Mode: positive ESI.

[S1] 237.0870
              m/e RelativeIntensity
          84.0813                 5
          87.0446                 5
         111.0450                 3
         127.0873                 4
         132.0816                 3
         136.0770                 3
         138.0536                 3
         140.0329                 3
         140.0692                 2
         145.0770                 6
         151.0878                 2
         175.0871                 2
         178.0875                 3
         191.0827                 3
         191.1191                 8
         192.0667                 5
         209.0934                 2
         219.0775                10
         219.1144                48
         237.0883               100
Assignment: Ion formula probably C11H13N2O4+. This scan alone may not settle the call. Collision energy 30.

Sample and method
Mass spectrometer: Thermo Orbitrap Exploris 480
Run details: extract: 50% methanol, C18 solid phase extraction; clinical group: ME/CFS patient; material: feces; condition: MECFS; chromatography: Reversed phase; CORTECS UPLC T3 (50 x 2.1mm, 1.6um); sample source: Fecal sample
Data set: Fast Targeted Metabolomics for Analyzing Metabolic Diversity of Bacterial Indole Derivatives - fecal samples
